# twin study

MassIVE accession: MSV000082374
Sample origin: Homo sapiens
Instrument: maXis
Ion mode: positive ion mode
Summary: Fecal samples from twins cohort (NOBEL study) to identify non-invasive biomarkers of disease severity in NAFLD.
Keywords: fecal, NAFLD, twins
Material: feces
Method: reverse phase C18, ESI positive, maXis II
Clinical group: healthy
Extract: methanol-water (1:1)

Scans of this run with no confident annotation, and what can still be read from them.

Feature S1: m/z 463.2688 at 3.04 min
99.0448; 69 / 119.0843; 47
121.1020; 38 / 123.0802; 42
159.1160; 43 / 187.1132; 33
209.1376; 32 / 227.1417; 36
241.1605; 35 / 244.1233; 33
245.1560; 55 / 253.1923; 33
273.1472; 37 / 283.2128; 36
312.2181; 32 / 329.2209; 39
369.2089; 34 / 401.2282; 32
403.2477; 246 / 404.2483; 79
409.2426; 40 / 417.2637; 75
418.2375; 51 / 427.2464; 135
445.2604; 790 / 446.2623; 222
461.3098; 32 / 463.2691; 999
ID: Best ion formula, uncertain: C26H39O7+. A better scan would help confirm this.

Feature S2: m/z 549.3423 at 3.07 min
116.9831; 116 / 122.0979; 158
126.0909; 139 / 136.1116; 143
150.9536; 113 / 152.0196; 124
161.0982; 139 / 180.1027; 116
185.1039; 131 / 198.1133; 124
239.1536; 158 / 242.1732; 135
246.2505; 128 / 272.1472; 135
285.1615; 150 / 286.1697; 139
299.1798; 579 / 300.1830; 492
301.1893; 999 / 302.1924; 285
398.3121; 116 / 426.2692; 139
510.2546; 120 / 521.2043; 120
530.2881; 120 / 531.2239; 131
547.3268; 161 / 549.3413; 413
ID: Likely formula C32H44N4O4 ([M+H]+, ion C32H45N4O4+). Class: Tetrapyrroles and derivatives. A better scan would help confirm this.
Annotated peaks: m/z 126.0909 C7H12NO+; m/z 136.1116 C9H14N+; m/z 198.1133 C13H14N2+•; m/z 239.1536 C16H19N2+; m/z 242.1732 C13H24NO3+; m/z 272.1472 C11H20N4O4+•; m/z 285.1615 C22H21+; m/z 286.1697 C22H22+•; m/z 299.1798 C23H23+; m/z 300.1830 C18H24N2O2+•; m/z 301.1893 C18H25N2O2+; m/z 549.3413 C32H45N4O4+ (precursor)

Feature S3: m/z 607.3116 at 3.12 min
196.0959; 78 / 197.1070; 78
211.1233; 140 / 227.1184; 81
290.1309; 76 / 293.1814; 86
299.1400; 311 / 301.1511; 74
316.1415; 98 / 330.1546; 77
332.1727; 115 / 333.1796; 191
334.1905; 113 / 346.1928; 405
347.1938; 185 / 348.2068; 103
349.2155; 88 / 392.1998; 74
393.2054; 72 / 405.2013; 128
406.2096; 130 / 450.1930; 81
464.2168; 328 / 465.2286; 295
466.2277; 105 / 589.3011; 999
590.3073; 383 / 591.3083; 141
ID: Best ion formula, uncertain: C33H43N4O7+. Class: Tetrapyrroles and derivatives. A better scan would help confirm this.
Annotated peaks: m/z 196.0959 C10H14NO3+; m/z 197.1070 C13H13N2+; m/z 211.1233 C14H15N2+; m/z 227.1184 C14H15N2O+; m/z 293.1814 C11H25N4O5+; m/z 316.1415 C20H18N3O+; m/z 330.1546 C15H24NO7+; m/z 332.1727 C21H22N3O+; m/z 333.1796 C18H25N2O4+; m/z 334.1905 C21H24N3O+; m/z 346.1928 C24H26O2+•; m/z 348.2068 C22H26N3O+; m/z 349.2155 C24H29O2+; m/z 393.2054 C25H29O4+; m/z 405.2013 C21H29N2O6+; m/z 406.2096 C24H28N3O3+; m/z 464.2168 C26H30N3O5+; m/z 465.2286 C31H31NO3+•; m/z 589.3011 C33H41N4O6+ loss of H2O

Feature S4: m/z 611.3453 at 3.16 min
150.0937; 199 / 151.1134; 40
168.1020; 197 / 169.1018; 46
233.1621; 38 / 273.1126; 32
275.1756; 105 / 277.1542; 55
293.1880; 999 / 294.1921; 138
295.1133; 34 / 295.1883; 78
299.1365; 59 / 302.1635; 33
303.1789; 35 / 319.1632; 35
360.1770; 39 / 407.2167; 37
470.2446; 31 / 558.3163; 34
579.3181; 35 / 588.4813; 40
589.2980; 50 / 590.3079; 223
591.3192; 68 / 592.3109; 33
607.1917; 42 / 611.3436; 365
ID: Likely formula C33H46N4O7 ([M+H]+, ion C33H47N4O7+). A better scan would help confirm this.
Annotated peaks: m/z 168.1020 C9H14NO2+; m/z 275.1756 C16H23N2O2+; m/z 277.1542 C15H21N2O3+; m/z 293.1880 C21H25O+; m/z 295.1883 C17H27O4+; m/z 299.1365 C17H19N2O3+; m/z 611.3436 C33H47N4O7+ (precursor)

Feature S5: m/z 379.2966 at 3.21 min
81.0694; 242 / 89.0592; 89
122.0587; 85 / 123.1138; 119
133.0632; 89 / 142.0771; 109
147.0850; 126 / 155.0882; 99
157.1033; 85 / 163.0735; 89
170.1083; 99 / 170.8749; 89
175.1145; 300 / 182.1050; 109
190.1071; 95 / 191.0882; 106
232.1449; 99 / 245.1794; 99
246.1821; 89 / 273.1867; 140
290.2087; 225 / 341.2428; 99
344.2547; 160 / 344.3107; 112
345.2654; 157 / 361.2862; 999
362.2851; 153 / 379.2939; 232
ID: Best ion formula, uncertain: C22H39N2O3+. A better scan would help confirm this.

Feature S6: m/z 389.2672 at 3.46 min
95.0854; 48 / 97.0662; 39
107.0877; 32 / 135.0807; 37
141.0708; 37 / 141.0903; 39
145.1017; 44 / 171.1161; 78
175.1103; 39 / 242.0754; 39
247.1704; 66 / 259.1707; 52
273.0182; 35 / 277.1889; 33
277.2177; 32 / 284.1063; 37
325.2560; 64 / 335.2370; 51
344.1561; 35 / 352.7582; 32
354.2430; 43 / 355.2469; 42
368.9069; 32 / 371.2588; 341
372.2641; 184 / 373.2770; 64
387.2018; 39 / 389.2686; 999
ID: Best ion formula, uncertain: C24H37O4+.
Candidates for C24H36O4 [M+H]+, with the chance of each: 3,12-Diketocholanic acid, CC(CCC(=O)O)C1CCC2C3CCC4CC(=O)CCC4(C)C3CC(=O)C12C (0.07); 3alpha-Hydroxy-12-oxo-5beta-chol-8-en-24-oic Acid, CC(CCC(=O)O)C1CCC2C3=C(CC(=O)C21C)C1(C)CCC(O)CC1CC3 (0.04); 3,7-Diketocholanic acid, CC(CCC(=O)O)C1CCC2C3C(=O)CC4CC(=O)CCC4(C)C3CCC12C (0.03); none of these (0.86)
Annotated peaks: m/z 95.0854 C7H11+; m/z 135.0807 C9H11O+; m/z 141.0903 C8H13O2+; m/z 145.1017 C11H13+; m/z 171.1161 C13H15+; m/z 175.1103 C12H15O+; m/z 335.2370 C24H31O+ loss of 3 H2O; m/z 371.2588 C24H35O3+ loss of H2O; m/z 372.2641 C24H36O3+•; m/z 389.2686 C24H37O4+ (precursor)

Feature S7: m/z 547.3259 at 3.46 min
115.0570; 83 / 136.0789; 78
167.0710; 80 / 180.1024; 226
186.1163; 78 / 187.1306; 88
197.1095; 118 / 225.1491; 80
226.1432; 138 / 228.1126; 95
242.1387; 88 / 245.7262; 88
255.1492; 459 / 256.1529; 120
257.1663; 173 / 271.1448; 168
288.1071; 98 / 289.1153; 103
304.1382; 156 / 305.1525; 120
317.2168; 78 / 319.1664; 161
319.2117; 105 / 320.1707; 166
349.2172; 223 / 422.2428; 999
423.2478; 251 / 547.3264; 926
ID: Likely formula C32H42N4O4 ([M+H]+, ion C32H43N4O4+). A better scan would help confirm this.
Annotated peaks: m/z 180.1024 C10H14NO2+; m/z 225.1491 C13H21O3+; m/z 226.1432 C12H20NO3+; m/z 228.1126 C13H14N3O+; m/z 242.1387 C12H20NO4+; m/z 255.1492 C16H19N2O+; m/z 271.1448 C16H19N2O2+; m/z 305.1525 C21H21O2+; m/z 317.2168 C14H29N4O4+; m/z 319.2117 C17H27N4O2+; m/z 320.1707 C17H24N2O4+•; m/z 349.2172 C24H29O2+; m/z 422.2428 C25H32N3O3+; m/z 547.3264 C32H43N4O4+ (precursor)

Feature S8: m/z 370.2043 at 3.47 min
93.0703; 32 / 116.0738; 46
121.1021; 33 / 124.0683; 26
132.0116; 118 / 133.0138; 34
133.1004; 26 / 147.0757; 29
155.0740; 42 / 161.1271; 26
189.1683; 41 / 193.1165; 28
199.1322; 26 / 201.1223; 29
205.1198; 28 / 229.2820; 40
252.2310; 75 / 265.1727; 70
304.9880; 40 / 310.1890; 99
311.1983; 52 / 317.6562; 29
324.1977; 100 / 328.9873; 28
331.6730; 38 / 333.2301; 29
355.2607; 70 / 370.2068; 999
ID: Losses from the precursor: CH2O2 to 324.1977. By mass alone: 147.0757 C5H11N2O3+, 133.1004 C10H13+, 93.0703 C7H9+.

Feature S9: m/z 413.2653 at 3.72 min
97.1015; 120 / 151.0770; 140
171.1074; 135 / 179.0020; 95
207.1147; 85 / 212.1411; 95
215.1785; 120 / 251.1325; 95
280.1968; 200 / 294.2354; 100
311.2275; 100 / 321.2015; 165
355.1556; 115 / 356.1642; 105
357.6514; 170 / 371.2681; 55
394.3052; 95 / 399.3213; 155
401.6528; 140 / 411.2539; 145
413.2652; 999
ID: Best ion formula, uncertain: C24H38NaO4+. A better scan would help confirm this.

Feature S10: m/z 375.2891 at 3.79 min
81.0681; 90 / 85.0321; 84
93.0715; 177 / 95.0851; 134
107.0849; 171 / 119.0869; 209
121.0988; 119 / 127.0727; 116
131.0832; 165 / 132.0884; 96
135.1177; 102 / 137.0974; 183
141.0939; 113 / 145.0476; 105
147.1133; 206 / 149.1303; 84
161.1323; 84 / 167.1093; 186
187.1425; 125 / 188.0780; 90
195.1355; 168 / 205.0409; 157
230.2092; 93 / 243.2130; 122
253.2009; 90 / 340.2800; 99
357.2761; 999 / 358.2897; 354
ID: Composition C24H39O3+; not identified further.

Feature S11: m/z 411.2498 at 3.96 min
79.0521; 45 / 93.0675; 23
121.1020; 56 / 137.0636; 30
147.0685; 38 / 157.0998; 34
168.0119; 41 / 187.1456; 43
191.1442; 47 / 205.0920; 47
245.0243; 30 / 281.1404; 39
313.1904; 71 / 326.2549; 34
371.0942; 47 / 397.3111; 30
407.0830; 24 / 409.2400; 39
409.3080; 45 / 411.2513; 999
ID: Best ion formula, uncertain: C24H36NaO4+. A better scan would help confirm this.

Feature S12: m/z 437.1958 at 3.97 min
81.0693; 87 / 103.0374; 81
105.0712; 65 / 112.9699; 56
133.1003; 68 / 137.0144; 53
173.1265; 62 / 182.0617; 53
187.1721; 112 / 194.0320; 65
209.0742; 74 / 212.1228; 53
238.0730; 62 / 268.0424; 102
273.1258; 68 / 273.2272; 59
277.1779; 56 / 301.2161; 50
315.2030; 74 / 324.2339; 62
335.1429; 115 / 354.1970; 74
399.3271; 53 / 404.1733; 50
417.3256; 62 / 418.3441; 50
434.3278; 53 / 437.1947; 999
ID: Best ion formula, uncertain: C24H30NaO6+. A better scan would help confirm this.

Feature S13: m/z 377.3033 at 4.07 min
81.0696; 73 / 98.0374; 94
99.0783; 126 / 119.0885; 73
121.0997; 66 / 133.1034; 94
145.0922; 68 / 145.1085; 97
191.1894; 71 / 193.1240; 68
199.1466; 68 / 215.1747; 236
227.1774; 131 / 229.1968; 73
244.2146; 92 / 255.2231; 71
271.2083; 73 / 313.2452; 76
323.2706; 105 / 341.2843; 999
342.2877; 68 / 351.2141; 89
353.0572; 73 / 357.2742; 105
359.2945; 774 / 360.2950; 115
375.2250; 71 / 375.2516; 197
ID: Best ion formula, uncertain: C24H41O3+.
Annotated peaks: m/z 81.0696 C6H9+; m/z 121.0997 C9H13+; m/z 199.1466 C15H19+; m/z 323.2706 C24H35+ loss of 3 H2O; m/z 341.2843 C24H37O+ loss of 2 H2O; m/z 359.2945 C24H39O2+ loss of H2O

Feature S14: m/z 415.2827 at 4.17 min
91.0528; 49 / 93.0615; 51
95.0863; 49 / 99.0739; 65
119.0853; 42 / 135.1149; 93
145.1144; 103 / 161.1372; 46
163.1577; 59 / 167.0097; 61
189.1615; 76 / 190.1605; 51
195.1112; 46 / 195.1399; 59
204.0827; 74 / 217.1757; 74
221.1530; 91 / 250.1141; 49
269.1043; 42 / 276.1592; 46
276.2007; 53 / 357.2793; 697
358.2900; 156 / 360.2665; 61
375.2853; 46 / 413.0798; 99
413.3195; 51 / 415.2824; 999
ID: Best ion formula, uncertain: C24H40NaO4+. Class: Steroids and steroid derivatives.
Candidates for C24H40O4 [M+Na]+, with the chance of each: Deoxycholic acid, CC(CCC(=O)O)C1CCC2C3CCC4CC(O)CCC4(C)C3CC(O)C12C (0.10); ChenoDeoxyCholic acid, CC(CCC(=O)O)C1CCC2C3C(O)CC4CC(O)CCC4(C)C3CCC12C (0.04); none of these (0.86)
Annotated peaks: m/z 91.0528 C7H7+; m/z 119.0853 C9H11+; m/z 221.1530 C14H21O2+; m/z 357.2793 C24H37O2+ loss of H3NaO2; m/z 415.2824 C24H40NaO4+ (precursor)

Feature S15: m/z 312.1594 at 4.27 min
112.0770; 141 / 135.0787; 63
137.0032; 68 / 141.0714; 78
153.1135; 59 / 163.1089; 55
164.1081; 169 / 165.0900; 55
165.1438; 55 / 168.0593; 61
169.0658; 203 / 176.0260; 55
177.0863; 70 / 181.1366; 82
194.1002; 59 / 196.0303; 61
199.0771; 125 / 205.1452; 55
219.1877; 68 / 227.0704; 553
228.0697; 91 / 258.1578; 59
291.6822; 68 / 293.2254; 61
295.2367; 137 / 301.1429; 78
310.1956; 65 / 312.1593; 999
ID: [M+H]+ of C19H21NO3; best candidate, uncertain: Piperettine, O=C(C=CC=CC=Cc1ccc2c(c1)OCO2)N1CCCCC1.

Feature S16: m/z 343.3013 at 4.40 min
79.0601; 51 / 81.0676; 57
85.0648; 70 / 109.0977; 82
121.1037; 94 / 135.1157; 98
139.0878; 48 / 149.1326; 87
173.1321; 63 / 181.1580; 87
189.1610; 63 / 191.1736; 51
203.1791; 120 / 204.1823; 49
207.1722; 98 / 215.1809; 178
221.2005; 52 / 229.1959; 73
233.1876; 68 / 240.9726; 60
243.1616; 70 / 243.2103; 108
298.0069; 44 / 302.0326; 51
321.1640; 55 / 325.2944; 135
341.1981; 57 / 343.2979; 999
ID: By mass alone: 173.1321 C13H17+, 149.1326 C11H17+, 135.1157 C10H15+, 85.0648 C5H9O+.

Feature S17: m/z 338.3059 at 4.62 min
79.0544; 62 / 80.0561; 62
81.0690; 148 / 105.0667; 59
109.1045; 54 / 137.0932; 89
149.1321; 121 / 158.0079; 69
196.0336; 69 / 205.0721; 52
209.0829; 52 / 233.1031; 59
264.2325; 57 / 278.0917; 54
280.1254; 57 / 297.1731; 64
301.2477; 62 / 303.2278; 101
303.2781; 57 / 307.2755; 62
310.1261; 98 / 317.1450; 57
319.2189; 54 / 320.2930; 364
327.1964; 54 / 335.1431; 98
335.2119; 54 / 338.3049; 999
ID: Composition C21H40NO2+; not identified further.

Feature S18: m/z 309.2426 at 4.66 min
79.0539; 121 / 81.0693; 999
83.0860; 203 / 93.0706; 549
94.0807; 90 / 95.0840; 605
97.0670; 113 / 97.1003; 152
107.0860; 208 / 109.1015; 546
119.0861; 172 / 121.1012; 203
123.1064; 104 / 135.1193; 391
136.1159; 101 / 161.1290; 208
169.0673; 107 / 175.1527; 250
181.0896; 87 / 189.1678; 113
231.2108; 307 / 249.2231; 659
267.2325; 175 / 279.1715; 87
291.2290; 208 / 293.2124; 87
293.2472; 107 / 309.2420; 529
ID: Composition C19H33O3+; not identified further. A better scan would help confirm this.

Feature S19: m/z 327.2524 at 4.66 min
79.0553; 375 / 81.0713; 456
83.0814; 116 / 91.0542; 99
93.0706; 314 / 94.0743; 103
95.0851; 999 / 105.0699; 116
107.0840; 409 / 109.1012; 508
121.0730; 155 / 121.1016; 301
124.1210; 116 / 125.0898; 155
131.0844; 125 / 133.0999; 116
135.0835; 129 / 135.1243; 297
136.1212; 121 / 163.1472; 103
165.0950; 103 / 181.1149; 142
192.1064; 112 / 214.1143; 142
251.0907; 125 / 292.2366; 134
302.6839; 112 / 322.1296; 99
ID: Composition C19H35O4+; not identified further. A better scan would help confirm this.
